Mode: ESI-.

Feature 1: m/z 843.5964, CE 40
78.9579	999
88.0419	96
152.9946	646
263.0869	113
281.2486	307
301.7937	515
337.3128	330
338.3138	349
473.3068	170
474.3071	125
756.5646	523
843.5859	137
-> The ion is C46H85NO10P-. What was isolated is the M+1 isotope of that ion. Elutes at 6.0 min.

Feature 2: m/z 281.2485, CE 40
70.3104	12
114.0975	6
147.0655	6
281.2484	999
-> Best ion formula, uncertain: C18H33O2-. A better scan would help confirm this. Elutes at 6.0 min.

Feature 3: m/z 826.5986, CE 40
59.0125	339
77.8750	45
78.9578	243
234.1302	46
273.7487	55
277.2174	200	C18H29O2-
301.7834	85
305.2484	999	C20H33O2-
305.2863	89
377.3985	49
464.3075	68
732.1549	48
752.5577	481	C43H79NO7P- loss of C3H6O2
-> Likely the lipid PC O-36:4 (C44H82NO7P, [M+CH3COO]-). Estimated probability 0.79. Elutes at 6.0 min.

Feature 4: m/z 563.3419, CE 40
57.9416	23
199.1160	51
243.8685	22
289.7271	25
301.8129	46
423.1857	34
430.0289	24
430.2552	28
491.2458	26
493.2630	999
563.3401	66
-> No confident formula. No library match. Elutes at 6.1 min.

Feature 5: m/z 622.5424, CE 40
59.0124	478
71.9166	68
121.0900	70
140.8965	56
170.0461	84	C7H8NO4-
183.1761	70	C12H23O-
265.2566	118
301.7916	142
308.2959	231	C20H38NO-
454.2263	78
537.6039	71
562.5200	999	C36H68NO3- loss of C2H4O2
-> Best ion formula, uncertain: C38H72NO5-. A better scan would help confirm this. Estimated probability 0.87. Elutes at 6.1 min.

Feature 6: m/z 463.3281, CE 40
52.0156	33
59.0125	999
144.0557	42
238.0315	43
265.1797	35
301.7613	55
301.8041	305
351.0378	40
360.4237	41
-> Best ion formula, uncertain: C24H47O8-. A better scan would help confirm this. Elutes at 6.1 min.

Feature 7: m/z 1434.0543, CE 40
140.0109	54	C2H7NO4P-
253.2174	289	C16H29O2-
255.2331	320	C16H31O2-
281.2487	780	C18H33O2-
283.2641	148	C18H35O2-
301.8015	29
452.2750	32
716.5242	999
-> Best ion formula, uncertain: C78H151N2O16P2-. Class: Glycerophospholipids. Another ion of the same compound would help confirm this. Estimated probability 0.87. Elutes at 6.1 min.

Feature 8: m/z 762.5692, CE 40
67.9205	31
78.9580	152	O3P-
179.8198	28
212.9189	34
239.2348	32
255.2329	999	C16H31O2-
262.1848	35
301.7823	50
303.2339	133
313.9414	35
501.0099	29
702.5447	432	C39H77NO7P- loss of C2H4O2
-> C41H81NO9P-; most likely C40H80NO7P as [M+HCOO]-. No structure assigned. Estimated probability 0.72. Elutes at 6.1 min.

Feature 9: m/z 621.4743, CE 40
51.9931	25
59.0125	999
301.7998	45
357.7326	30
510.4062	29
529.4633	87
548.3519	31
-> C37H65O7-; most likely C37H66O7 as [M-H]-. No structure assigned. Elutes at 6.1 min.

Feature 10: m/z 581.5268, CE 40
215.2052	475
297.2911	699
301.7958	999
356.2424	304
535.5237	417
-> Best ion formula, uncertain: C35H69N2O4-. Some main peaks are unassigned, so the spectrum may be mixed. Elutes at 6.1 min.

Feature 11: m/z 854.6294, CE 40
61.9920	80
78.9579	306
135.1038	92
215.7889	106
234.0294	90
301.7818	269
305.2481	999	C20H33O2-
331.2651	422
384.9474	92
465.9639	99
492.3519	123
780.5898	907	C45H83NO7P- loss of C3H6O2
-> C48H89NO9P-; most likely C46H86NO7P as [M+CH3COO]-. No structure assigned. Estimated probability 0.90. Elutes at 6.1 min.

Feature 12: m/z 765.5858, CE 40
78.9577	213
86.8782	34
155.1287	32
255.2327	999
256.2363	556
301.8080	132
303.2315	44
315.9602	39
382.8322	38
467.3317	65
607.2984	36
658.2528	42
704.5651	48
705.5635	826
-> The ion is C41H83NO9P-. What was isolated is the M+1 isotope of that ion. Elutes at 6.2 min.

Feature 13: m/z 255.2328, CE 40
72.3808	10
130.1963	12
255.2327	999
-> Best ion formula, uncertain: C16H31O2-. A better scan would help confirm this. Elutes at 6.2 min.

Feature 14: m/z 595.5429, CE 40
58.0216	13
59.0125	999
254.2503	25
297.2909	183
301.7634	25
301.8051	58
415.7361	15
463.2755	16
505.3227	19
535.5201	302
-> Best ion formula, uncertain: C36H71N2O4-. Elutes at 6.2 min.

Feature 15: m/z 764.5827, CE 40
78.9579	98
168.0431	14
227.2024	21
255.2077	11
255.2327	999	C16H31O2-
301.7727	24
301.8130	21
377.2477	23
448.3209	26
466.3292	51	C23H49NO6P-
704.5601	483	C39H79NO7P- loss of C2H4O2
704.7038	11
-> C41H83NO9P-; most likely C40H82NO7P as [M+HCOO]-. No structure assigned. Estimated probability 0.98. Elutes at 6.2 min.

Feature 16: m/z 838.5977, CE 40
59.0127	156
78.9581	247	O3P-
301.7763	172
303.2331	999	C20H31O2-
492.3378	151	C29H49O4P-•
492.4878	129
778.5778	670
784.0576	163
-> Likely the lipid PC O-38:5 (C46H84NO7P, [M+HCOO]-). Estimated probability 0.79. Elutes at 6.2 min.

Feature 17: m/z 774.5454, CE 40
59.0127	74
78.9577	348
140.0104	66
163.0156	30
196.0376	79	C5H11NO5P-
225.9093	27
229.1957	53	C17H25-
267.2695	70	C18H35O-
279.9077	23
283.2430	331	C21H31-
301.7918	113
309.7328	21
327.2327	999	C22H31O2-
446.3029	42	C23H45NO5P-
464.3154	208
774.5452	263	C45H77NO7P- precursor
-> A weak lead: PE O-40:7, C45H78NO7P, [M-H]-. Estimated probability 0.58. Elutes at 6.2 min.

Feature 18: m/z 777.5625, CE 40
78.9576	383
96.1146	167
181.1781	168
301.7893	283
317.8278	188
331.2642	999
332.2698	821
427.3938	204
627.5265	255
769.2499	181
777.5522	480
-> Best ion formula, uncertain: C45H79NO7P-. What was isolated is the M+1 isotope of that ion. Elutes at 6.3 min.

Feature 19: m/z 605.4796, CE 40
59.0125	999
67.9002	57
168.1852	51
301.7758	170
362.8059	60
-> Best ion formula, uncertain: C37H65O6-. A better scan would help confirm this. Elutes at 6.3 min.

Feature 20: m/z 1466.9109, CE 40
112.0389	24
142.0500	34	C6H8NO3-
162.9889	46	C4H3O7-
202.0726	24	C8H12NO5-
290.0882	145	C11H16NO8-
301.8085	28
1175.8236	77	C60H119O21-
1466.9081	999	C73H132N3O26- precursor
-> Best ion formula, uncertain: C73H132N3O26-. Estimated probability 0.59. Elutes at 6.3 min.
Candidates for C73H133N3O26 [M-H]-, with the chance of each: GM2 d18:1/24:0, CCCCCCCCCCCCCC=CC(O)C(COC1OC(CO)C(OC2OC(CO)C(OC3OC(CO)C(O)C(O)C3NC(C)=O)C(OC3(C(=O)O)CC(O)C(NC(C)=O)C(C(O)C(O)CO)O3)C2O)C(O)C1O)NC(=O)CCCCCCCCCCCCCCCCCCCCCCC 0.43; something else 0.57

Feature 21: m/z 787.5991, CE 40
78.0722	58
78.9580	175	O3P-
253.2161	72	C16H29O2-
255.2333	240	C16H31O2-
281.2486	999	C18H33O2-
301.7689	133
301.8114	180
730.5773	613
-> A weak lead: SM 36:2;O2, C41H81N2O6P, [M+CH3COO]-. Estimated probability 0.57. Elutes at 6.3 min.

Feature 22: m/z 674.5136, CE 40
78.9578	126
227.2005	62	C14H27O2-
255.2331	999	C16H31O2-
301.7780	150
437.4447	41
674.5113	187	C37H73NO7P- precursor
-> C37H73NO7P-; most likely C37H74NO7P as [M-H]-. No structure assigned. Estimated probability 0.87. Elutes at 6.3 min.

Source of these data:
Source: Homo sapiens; Rickettsia parkeri
Instrument: Thermo Q Exactive HF hybrid Orbitrap
Material: A549 cells
Time: 4 days
Treatment: Rickettsia parkeri infection
Strain: A549
Data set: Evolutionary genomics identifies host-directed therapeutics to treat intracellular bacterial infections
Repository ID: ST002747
